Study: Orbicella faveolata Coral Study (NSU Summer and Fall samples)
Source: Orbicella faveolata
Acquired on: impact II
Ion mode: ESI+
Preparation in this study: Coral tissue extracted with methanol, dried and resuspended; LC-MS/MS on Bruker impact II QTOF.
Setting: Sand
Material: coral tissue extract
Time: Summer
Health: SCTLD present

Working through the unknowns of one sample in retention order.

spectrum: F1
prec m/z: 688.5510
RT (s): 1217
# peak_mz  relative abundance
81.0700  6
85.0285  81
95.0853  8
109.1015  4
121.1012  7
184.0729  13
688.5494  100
Ranked ion formulas (unconfirmed): C42H74NO6+ (score 0.62, explains 100%). Under C42H74NO6+: assigned ions: 121.1012 C9H13+, 109.1015 C8H13+, 95.0853 C7H11+, 85.0285 C4H5O2+, 81.0700 C6H9+. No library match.

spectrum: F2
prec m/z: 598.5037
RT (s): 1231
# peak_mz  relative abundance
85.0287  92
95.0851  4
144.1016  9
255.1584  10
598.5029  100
Best ion formula, uncertain: C35H68NO6+. Estimated probability 0.64.
Peak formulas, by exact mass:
  85.0287 = C4H5O2+
  95.0851 = C7H11+
  144.1016 = C7H14NO2+
  255.1584 = C14H23O4+
  598.5029 = C35H68NO6+ (precursor)

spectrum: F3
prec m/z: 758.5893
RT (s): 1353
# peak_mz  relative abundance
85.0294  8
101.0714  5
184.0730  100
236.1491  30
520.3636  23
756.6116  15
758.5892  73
Fragments with one fitting formula: 101.0714 C4H9N2O+, 85.0294 C4H5O2+. No formula scored well. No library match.

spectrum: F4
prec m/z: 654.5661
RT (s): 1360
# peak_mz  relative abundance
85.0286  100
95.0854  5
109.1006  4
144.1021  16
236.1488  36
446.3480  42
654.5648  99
Best ion formula, uncertain: C39H76NO6+. Estimated probability 0.62.
Peak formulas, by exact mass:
  85.0286 = C4H5O2+
  95.0854 = C7H11+
  144.1021 = C7H14NO2+
  236.1488 = C10H22NO5+
  446.3480 = C24H48NO6+
  654.5648 = C39H76NO6+ (precursor)
